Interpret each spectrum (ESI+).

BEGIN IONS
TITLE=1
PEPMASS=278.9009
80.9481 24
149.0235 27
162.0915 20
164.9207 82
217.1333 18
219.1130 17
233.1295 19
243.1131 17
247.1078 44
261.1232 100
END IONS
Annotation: No confident formula. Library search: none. Elutes at 0.6 min.

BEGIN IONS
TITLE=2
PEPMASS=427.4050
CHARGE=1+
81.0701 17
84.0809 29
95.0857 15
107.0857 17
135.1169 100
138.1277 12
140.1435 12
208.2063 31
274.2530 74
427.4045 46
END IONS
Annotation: C29H51N2+; most likely C29H50N2 as [M+H]+. No structure assigned. (p = 0.77). Elutes at 8.1 min.
Peak assignments: 427.4045 = C29H51N2+ (precursor); 274.2530 = C19H32N+; 208.2063 = C14H26N+; 140.1435 = C9H18N+; 138.1277 = C9H16N+; 135.1169 = C10H15+; 107.0857 = C8H11+; 95.0857 = C7H11+; 84.0809 = C5H10N+; 81.0701 = C6H9+

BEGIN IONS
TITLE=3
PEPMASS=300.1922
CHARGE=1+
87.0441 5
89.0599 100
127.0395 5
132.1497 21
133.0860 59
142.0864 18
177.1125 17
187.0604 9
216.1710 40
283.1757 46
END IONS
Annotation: By mass alone: 142.0864 C7H12NO2+, 133.0860 C6H13O3+, 132.1497 C6H18N3+, 127.0395 C6H7O3+, 89.0599 C4H9O2+. No confident formula. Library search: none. Elutes at 0.9 min.

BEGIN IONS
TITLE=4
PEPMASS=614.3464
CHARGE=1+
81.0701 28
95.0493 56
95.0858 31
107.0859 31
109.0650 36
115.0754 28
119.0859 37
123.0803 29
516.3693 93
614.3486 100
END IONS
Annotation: Mass differences fit H3PO4 to 516.3693. By mass alone: 123.0803 C8H11O+, 119.0859 C9H11+, 115.0754 C6H11O2+, 109.0650 C7H9O+, 107.0859 C8H11+, 95.0858 C7H11+, 95.0493 C6H7O+, 81.0701 C6H9+. Ranked ion formulas (unconfirmed): C31H53NO9P+ (100% of fragment height). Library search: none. Elutes at 9.3 min.

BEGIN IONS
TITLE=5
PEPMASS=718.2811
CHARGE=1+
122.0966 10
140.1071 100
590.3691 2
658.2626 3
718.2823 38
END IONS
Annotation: By mass alone: 140.1071 C8H14NO+, 122.0966 C8H12N+. No confident formula. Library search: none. Elutes at 7.3 min.

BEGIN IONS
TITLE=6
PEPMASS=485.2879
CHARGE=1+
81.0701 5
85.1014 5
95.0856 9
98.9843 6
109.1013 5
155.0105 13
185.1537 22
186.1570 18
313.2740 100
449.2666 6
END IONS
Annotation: Tentatively the lipid LPG 16:0 (C22H45O9P, [M+H]+). (p = 0.68). Elutes at 9.6 min.
Peak assignments: 449.2666 = C22H42O7P+; 313.2740 = C19H37O3+; 185.1537 = C11H21O2+; 155.0105 = C3H8O5P+; 109.1013 = C8H13+; 98.9843 = H4O4P+; 95.0856 = C7H11+; 85.1014 = C6H13+; 81.0701 = C6H9+

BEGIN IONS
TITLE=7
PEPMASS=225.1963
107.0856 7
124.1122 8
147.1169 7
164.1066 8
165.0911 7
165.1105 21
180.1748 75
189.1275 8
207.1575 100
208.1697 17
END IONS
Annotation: The ion is C13H25N2O+. Elutes at 8.1 min.

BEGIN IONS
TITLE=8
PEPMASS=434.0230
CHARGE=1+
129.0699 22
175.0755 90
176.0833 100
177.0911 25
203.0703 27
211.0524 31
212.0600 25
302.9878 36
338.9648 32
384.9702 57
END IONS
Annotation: By mass alone: 129.0699 C10H9+. Ranked ion formulas (unconfirmed): C17H18Cl2NO6S+ (100% of fragment height). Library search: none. Elutes at 7.4 min.

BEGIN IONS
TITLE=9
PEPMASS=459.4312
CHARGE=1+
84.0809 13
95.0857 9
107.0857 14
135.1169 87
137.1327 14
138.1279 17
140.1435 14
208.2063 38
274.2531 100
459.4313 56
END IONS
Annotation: C30H55N2O+; most likely C30H54N2O as [M+H]+. No structure assigned. Class: Prenol lipids. (p = 0.86). Elutes at 7.3 min.
Peak assignments: 459.4313 = C30H55N2O+ (precursor); 274.2531 = C19H32N+; 208.2063 = C14H26N+; 140.1435 = C9H18N+; 138.1279 = C9H16N+; 137.1327 = C10H17+; 135.1169 = C10H15+; 107.0857 = C8H11+; 95.0857 = C7H11+; 84.0809 = C5H10N+

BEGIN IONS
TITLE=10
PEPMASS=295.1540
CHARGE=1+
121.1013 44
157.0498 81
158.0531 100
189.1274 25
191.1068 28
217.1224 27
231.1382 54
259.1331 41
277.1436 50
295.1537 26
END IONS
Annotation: C16H23O5+; most likely C16H22O5 as [M+H]+. No structure assigned. (p = 0.92). Elutes at 6.8 min.
Peak assignments: 295.1537 = C16H23O5+ (precursor); 277.1436 = C16H21O4+; 259.1331 = C16H19O3+; 231.1382 = C15H19O2+; 217.1224 = C14H17O2+; 191.1068 = C12H15O2+; 189.1274 = C13H17O+; 157.0498 = C7H9O4+; 121.1013 = C9H13+

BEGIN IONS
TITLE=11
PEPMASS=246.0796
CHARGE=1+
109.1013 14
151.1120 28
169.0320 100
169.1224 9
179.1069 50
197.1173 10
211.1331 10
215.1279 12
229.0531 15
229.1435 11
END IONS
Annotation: Mass differences fit NH3 to 229.0531. By mass alone: 151.1120 C10H15O+, 109.1013 C8H13+. No confident formula. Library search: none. Elutes at 7.4 min.

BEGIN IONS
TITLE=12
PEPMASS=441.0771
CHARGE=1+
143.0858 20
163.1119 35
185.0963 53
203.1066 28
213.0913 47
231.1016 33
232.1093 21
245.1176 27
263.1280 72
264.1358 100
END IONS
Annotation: By mass alone: 163.1119 C11H15O+, 143.0858 C11H11+. Ranked ion formulas (unconfirmed): C20H22ClO7S+ (100% of fragment height). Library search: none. Elutes at 8.9 min.

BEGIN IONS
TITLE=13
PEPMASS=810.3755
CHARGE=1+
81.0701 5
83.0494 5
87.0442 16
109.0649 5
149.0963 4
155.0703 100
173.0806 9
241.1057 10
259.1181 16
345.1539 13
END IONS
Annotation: [M+NH4]+ of C36H56O19, probably CC(O)CC(=O)OC(C)CC(=O)OC(C)CC(=O)OC(C)CC(=O)OC(C)CC(=O)OC(C)CC(=O)OC(C)CC(=O)OC(C)CC(=O)OC(C)CC(=O)O. Class: Carboxylic acids and derivatives. (p = 0.72). Elutes at 9.5 min.
Chance of each structure for C36H56O19 [M+NH4]+: CC(O)CC(=O)OC(C)CC(=O)OC(C)CC(=O)OC(C)CC(=O)OC(C)CC(=O)OC(C)CC(=O)OC(C)CC(=O)OC(C)CC(=O)OC(C)CC(=O)O 0.72; other 0.28
Peak assignments: 345.1539 = C16H25O8+; 259.1181 = C12H19O6+; 173.0806 = C8H13O4+; 155.0703 = C8H11O3+; 149.0963 = C10H13O+; 109.0649 = C7H9O+; 87.0442 = C4H7O2+; 83.0494 = C5H7O+; 81.0701 = C6H9+

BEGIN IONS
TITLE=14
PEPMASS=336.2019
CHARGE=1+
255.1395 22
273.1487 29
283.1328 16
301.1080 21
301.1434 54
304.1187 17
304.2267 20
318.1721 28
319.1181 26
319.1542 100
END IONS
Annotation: Best ion formula, uncertain: C15H30NO7+. This ion alone may not settle the call. Some main peaks are unassigned, so the spectrum may be mixed. Elutes at 6.1 min.

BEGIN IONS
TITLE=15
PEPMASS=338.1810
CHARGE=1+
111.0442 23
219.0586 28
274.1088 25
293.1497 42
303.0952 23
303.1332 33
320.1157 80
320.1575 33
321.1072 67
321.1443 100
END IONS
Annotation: By mass alone: 111.0442 C6H7O2+. No confident formula. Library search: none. Elutes at 2.6 min.

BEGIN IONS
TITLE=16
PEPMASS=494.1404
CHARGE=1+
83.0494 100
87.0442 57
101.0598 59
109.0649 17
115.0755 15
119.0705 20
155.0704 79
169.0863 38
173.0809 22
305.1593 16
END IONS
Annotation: Ranked ion formulas (unconfirmed): C21H24N3O11+ (96% of fragment height). If right, neutral C21H23N3O11, [M+H]+. Under C21H24N3O11+: main product ions: 173.0809 C8H13O4+, 169.0863 C9H13O3+, 155.0704 C8H11O3+, 119.0705 C5H11O3+, 115.0755 C6H11O2+, 109.0649 C7H9O+, 101.0598 C5H9O2+, 87.0442 C4H7O2+, 83.0494 C5H7O+. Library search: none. Elutes at 9.0 min.

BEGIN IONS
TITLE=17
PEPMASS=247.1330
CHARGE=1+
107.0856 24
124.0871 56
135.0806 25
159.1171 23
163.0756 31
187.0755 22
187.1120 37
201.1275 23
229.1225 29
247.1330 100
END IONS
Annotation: The ion is C15H19O3+. (p = 1.00). Elutes at 7.8 min.
Peak assignments: 247.1330 = C15H19O3+ (precursor); 229.1225 = C15H17O2+; 201.1275 = C14H17O+; 187.1120 = C13H15O+; 187.0755 = C12H11O2+; 163.0756 = C10H11O2+; 159.1171 = C12H15+; 135.0806 = C9H11O+; 107.0856 = C8H11+

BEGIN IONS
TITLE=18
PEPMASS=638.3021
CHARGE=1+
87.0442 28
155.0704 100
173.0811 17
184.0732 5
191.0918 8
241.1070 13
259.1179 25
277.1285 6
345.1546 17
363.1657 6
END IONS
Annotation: [M+NH4]+ of C28H44O15, probably CC(O)CC(=O)OC(C)CC(=O)OC(C)CC(=O)OC(C)CC(=O)OC(C)CC(=O)OC(C)CC(=O)OC(C)CC(=O)O. Class: Carboxylic acids and derivatives. (p = 0.75). Elutes at 8.7 min.
Chance of each structure for C28H44O15 [M+NH4]+: CC(O)CC(=O)OC(C)CC(=O)OC(C)CC(=O)OC(C)CC(=O)OC(C)CC(=O)OC(C)CC(=O)OC(C)CC(=O)O 0.75; other 0.25
Peak assignments: 363.1657 = C16H27O9+; 345.1546 = C16H25O8+; 277.1285 = C12H21O7+; 259.1179 = C12H19O6+; 241.1070 = C12H17O5+; 191.0918 = C8H15O5+; 173.0811 = C8H13O4+; 155.0704 = C8H11O3+; 87.0442 = C4H7O2+

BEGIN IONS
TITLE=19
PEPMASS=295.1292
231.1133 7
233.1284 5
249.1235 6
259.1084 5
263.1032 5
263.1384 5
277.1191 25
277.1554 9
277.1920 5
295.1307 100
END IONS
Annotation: C14H19N2O5+; most likely C14H18N2O5 as [M+H]+. No structure assigned. (p = 0.84). Elutes at 0.7 min.
Chance of each structure for C14H18N2O5 [M+H]+: Aspartame, COC(=O)C(Cc1ccccc1)NC(=O)C(N)CC(=O)O 0.45; NC(=O)CCC(NC(Cc1ccccc1)C(=O)O)C(=O)O 0.27; Glutamylphenylalanine, NC(CCC(=O)NC(Cc1ccccc1)C(=O)O)C(=O)O 0.07; other 0.21
Peak assignments: 295.1307 = C14H19N2O5+ (precursor); 277.1191 = C14H17N2O4+; 263.1032 = C13H15N2O4+; 259.1084 = C14H15N2O3+; 249.1235 = C13H17N2O3+; 233.1284 = C13H17N2O2+; 231.1133 = C13H15N2O2+

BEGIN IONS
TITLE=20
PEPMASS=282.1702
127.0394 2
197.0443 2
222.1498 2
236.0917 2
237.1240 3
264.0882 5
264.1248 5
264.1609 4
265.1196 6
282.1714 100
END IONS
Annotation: C15H24NO4+; most likely C15H23NO4 as [M+H]+. No structure assigned. Elutes at 2.1 min.

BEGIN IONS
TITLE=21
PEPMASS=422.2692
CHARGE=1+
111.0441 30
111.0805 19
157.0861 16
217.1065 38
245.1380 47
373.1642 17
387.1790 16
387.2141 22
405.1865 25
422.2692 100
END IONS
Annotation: By mass alone: 157.0861 C8H13O3+, 111.0805 C7H11O+, 111.0441 C6H7O2+. No confident formula. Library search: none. Elutes at 8.5 min.

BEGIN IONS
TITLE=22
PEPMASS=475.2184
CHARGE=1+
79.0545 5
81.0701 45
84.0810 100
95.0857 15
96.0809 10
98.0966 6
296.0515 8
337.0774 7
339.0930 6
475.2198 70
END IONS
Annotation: By mass alone: 98.0966 C6H12N+, 96.0809 C6H10N+, 95.0857 C7H11+, 84.0810 C5H10N+, 81.0701 C6H9+. Ranked ion formulas (unconfirmed): C23H31N4O7+ (91% of fragment height). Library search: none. Elutes at 8.4 min.

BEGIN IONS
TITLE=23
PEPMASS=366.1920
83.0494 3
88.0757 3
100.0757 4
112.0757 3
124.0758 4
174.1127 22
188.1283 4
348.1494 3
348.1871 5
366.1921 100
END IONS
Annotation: Best ion formula, uncertain: C19H28NO6+. (p = 0.56). Elutes at 0.7 min.
Peak assignments: 366.1921 = C19H28NO6+ (precursor); 188.1283 = C9H18NO3+; 174.1127 = C8H16NO3+; 124.0758 = C7H10NO+; 112.0757 = C6H10NO+; 100.0757 = C5H10NO+; 88.0757 = C4H10NO+; 83.0494 = C5H7O+

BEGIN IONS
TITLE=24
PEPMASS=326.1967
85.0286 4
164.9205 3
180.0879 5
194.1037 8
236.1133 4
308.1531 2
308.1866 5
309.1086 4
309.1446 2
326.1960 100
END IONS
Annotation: Best ion formula, uncertain: C17H28NO5+. This ion alone may not settle the call. Elutes at 0.7 min.

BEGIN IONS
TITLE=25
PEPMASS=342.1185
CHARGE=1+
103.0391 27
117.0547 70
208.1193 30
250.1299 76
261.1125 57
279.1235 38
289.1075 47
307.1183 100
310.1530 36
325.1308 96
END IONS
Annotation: Best ion formula, uncertain: C15H20NO8+. Elutes at 3.6 min.

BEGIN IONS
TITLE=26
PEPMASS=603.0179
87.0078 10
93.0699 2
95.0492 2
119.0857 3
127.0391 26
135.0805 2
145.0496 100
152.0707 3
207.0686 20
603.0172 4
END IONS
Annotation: By mass alone: 145.0496 C6H9O4+, 127.0391 C6H7O3+, 87.0078 C3H3O3+. No confident formula. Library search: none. Elutes at 7.5 min.

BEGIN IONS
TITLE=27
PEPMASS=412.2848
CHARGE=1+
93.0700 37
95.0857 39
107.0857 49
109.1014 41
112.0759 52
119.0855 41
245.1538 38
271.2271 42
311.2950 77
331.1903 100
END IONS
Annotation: Best ion formula, uncertain: C26H38NO3+. (p = 0.57). Elutes at 9.1 min.
Peak assignments: 271.2271 = C16H31O3+; 245.1538 = C16H21O2+; 119.0855 = C9H11+; 112.0759 = C6H10NO+; 109.1014 = C8H13+; 107.0857 = C8H11+; 95.0857 = C7H11+; 93.0700 = C7H9+

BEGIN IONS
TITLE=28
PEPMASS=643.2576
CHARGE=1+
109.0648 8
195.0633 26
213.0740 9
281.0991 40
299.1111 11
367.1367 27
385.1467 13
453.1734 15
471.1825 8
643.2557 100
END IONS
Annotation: Tentatively CC(O)CC(=O)OC(C)CC(=O)OC(C)CC(=O)OC(C)CC(=O)OC(C)CC(=O)OC(C)CC(=O)OC(C)CC(=O)O (C28H44O15, [M+Na]+). Class: Carboxylic acids and derivatives. (p = 0.51). Elutes at 8.7 min.
Chance of each structure for C28H44O15 [M+Na]+: CC(O)CC(=O)OC(C)CC(=O)OC(C)CC(=O)OC(C)CC(=O)OC(C)CC(=O)OC(C)CC(=O)OC(C)CC(=O)O 0.51; other 0.49
Peak assignments: 643.2557 = C28H44NaO15+ (precursor); 471.1825 = C20H32NaO11+; 453.1734 = C20H30NaO10+; 385.1467 = C16H26NaO9+; 367.1367 = C16H24NaO8+; 299.1111 = C12H20NaO7+; 281.0991 = C12H18NaO6+; 213.0740 = C8H14NaO5+; 195.0633 = C8H12NaO4+; 109.0648 = C7H9O+

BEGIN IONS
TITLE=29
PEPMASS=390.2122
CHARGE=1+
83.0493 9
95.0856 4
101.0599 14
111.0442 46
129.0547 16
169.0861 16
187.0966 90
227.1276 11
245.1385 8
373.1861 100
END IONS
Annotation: The ion is C18H32NO8+. A better scan would help confirm this. (p = 0.94). Elutes at 9.0 min.
Peak assignments: 373.1861 = C18H29O8+; 245.1385 = C12H21O5+; 227.1276 = C12H19O4+; 187.0966 = C9H15O4+; 169.0861 = C9H13O3+; 129.0547 = C6H9O3+; 111.0442 = C6H7O2+; 101.0599 = C5H9O2+; 83.0493 = C5H7O+

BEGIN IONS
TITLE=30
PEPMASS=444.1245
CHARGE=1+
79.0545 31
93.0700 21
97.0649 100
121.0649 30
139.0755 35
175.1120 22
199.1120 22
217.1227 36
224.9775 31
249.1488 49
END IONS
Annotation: Ranked ion formulas (unconfirmed): C17H22N3O11+ (90% of fragment height). If right, neutral C17H21N3O11, [M+H]+. Under C17H22N3O11+: main product ions: 249.1488 C15H21O3+, 217.1227 C14H17O2+, 199.1120 C14H15O+, 175.1120 C12H15O+, 139.0755 C8H11O2+, 121.0649 C8H9O+, 97.0649 C6H9O+, 93.0700 C7H9+, 79.0545 C6H7+. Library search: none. Elutes at 9.0 min.

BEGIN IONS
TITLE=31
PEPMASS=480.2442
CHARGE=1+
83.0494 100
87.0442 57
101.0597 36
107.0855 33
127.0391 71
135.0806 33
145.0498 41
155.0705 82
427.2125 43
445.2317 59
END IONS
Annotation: Best ion formula, uncertain: C21H38NO11+. (p = 0.54). Elutes at 7.7 min.
Peak assignments: 445.2317 = C21H35NO9+•; 155.0705 = C8H11O3+; 145.0498 = C6H9O4+; 135.0806 = C9H11O+; 127.0391 = C6H7O3+; 107.0855 = C8H11+; 101.0597 = C5H9O2+; 87.0442 = C4H7O2+; 83.0494 = C5H7O+

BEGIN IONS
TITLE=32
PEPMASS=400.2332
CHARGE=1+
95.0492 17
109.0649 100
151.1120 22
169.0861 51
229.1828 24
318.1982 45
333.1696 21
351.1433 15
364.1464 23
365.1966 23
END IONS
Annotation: Best ion formula, uncertain: C20H34NO7+. (p = 0.83). Elutes at 8.2 min.
Peak assignments: 365.1966 = C20H29O6+; 333.1696 = C19H25O5+; 229.1828 = C16H23N+•; 169.0861 = C9H13O3+; 151.1120 = C10H15O+; 109.0649 = C7H9O+; 95.0492 = C6H7O+

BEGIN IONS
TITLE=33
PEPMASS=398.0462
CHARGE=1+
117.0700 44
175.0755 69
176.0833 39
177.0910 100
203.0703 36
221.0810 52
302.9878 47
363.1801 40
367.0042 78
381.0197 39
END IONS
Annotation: Mass differences fit NH3 to 381.0197, CH5N to 367.0042. By mass alone: 117.0700 C9H9+. Ranked ion formulas (unconfirmed): C17H17ClNO6S+ (71% of fragment height). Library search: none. Elutes at 7.9 min.

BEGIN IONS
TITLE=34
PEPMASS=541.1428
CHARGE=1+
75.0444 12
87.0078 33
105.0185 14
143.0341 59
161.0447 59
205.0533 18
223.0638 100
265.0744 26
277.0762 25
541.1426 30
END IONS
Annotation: By mass alone: 161.0447 C6H9O5+, 143.0341 C6H7O4+, 105.0185 C3H5O4+, 87.0078 C3H3O3+, 75.0444 C3H7O2+. Ranked ion formulas (unconfirmed): C30H25N2O6S+ (97% of fragment height). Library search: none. Elutes at 8.2 min.

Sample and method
Source given for the study: Ocean Environmental Samples
MS platform: Q Exactive
This injection: method: Q Exactive LC-MS
Study: 220420 PlumesBlooms EnvMetabOrbi
